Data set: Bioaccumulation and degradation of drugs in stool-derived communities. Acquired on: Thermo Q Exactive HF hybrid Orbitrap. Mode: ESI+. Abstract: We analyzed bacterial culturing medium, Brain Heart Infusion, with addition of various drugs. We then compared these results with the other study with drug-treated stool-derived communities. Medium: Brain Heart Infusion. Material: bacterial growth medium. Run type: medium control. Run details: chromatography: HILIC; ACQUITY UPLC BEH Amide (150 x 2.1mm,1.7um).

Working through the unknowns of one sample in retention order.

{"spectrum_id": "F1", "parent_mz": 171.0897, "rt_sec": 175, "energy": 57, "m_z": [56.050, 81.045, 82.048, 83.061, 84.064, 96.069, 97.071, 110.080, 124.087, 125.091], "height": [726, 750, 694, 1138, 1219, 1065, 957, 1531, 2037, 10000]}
Fragments with one fitting formula: 124.087 C6H10N3+, 83.061 C4H7N2+, 81.045 C4H5N2+. The spectrum may be mixed.

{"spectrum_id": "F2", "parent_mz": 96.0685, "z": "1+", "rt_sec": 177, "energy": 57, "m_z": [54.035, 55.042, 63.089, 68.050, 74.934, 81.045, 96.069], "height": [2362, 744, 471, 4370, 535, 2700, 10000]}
Fragments with one fitting formula: 81.045 C4H5N2+, 68.050 C4H6N+.

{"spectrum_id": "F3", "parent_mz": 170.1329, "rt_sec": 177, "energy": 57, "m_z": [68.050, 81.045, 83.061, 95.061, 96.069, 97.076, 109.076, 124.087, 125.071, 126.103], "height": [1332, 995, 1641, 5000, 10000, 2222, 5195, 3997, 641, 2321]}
Unknown. The spectrum may be mixed.

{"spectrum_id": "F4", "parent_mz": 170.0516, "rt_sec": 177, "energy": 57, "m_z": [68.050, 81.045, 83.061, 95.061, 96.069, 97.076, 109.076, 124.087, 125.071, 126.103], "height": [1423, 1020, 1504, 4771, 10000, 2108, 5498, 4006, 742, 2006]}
Fragments with one fitting formula: 109.076 C6H9N2+, 97.076 C5H9N2+, 95.061 C5H7N2+. The spectrum may be mixed.

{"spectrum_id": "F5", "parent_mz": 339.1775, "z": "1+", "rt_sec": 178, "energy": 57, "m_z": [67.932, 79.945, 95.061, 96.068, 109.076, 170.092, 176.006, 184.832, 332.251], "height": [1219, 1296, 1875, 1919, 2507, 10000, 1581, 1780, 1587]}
Likely 1-Methyl-L-histidine, Cn1cnc(CC(N)C(=O)O)c1 (C7H11N3O2, [2M+H]+). This ion alone may not settle the call. (p = 0.81)

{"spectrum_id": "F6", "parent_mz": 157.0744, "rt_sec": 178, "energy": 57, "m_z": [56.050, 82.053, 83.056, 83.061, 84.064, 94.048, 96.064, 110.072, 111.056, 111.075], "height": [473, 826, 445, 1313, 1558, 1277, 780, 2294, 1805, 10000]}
Fragments with one fitting formula: 111.056 C5H7N2O+, 83.061 C4H7N2+. The spectrum may be mixed.

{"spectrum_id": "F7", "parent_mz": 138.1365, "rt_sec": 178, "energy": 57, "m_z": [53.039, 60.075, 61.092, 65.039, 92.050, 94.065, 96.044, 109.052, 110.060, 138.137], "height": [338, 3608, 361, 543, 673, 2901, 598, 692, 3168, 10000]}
No confident match or formula.

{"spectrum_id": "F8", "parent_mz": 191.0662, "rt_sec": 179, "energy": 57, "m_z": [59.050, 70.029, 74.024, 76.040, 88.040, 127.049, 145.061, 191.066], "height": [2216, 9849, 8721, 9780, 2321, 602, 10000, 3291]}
Mass differences fit CH2O2 to 145.061. Assigned ions: 145.061 C5H9N2O3+, 76.040 C2H6NO2+, 74.024 C2H4NO2+, 70.029 C3H4NO+. Tentatively H-ASP(GLY-OH)-OH, NC(CC(=O)NCC(=O)O)C(=O)O (C6H10N2O5, [M+H]+). Likely class: Carboxylic acids and derivatives. (p = 0.56).
Ranked candidates for C6H10N2O5 [M+H]+: H-ASP(GLY-OH)-OH, NC(CC(=O)NCC(=O)O)C(=O)O (56%); NC(CC(=O)O)C(=O)NCC(=O)O (8%); other (36%)

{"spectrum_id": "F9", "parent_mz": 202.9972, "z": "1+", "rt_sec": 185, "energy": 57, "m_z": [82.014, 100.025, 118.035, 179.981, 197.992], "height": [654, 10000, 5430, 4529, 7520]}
Reads as magnesium adduct ion (MgC4H7N2O4S+). (p = 0.50)

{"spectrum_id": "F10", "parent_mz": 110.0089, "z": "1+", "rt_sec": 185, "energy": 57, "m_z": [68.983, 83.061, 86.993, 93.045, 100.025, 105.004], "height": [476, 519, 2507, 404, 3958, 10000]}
Reads as magnesium adduct ion (MgC3H4NO2+). (p = 0.96)

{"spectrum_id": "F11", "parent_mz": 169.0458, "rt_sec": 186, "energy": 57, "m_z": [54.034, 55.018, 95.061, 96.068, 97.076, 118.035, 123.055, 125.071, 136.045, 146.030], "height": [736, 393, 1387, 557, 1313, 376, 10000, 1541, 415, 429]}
Not annotated. The spectrum may be mixed.

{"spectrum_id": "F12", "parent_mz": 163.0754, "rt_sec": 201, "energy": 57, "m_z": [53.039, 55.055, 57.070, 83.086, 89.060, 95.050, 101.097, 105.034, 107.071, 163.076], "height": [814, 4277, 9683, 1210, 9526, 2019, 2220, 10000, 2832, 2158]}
Ion formula C10H11O2+; adduct and structure open. May be an in-source fragment. The spectrum may be mixed.

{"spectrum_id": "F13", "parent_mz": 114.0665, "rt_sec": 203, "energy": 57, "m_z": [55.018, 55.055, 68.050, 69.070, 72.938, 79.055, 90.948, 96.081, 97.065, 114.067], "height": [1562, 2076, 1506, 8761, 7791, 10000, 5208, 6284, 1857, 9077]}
Ion formula C4H8N3O+; adduct and structure open. The spectrum may be mixed.

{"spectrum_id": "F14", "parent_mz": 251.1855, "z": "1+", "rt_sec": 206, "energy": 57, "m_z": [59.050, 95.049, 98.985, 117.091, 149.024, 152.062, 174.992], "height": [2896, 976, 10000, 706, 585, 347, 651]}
Fragments: 117.091 C6H13O2+, 95.049 C6H7O+, 59.050 C3H7O+. Ion C12H27O5+, likely [M+H]+ of C12H26O5; structure open. Some main peaks are unassigned, so the spectrum may be mixed.

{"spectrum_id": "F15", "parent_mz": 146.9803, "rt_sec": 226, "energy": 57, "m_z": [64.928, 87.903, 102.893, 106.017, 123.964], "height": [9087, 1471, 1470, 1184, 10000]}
Reads as inorganic or metal-containing ion. (p = 0.65)

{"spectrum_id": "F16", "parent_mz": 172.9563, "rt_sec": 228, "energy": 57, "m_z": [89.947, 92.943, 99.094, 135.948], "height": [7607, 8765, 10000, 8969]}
Reads as inorganic or metal-containing ion. (p = 0.65)
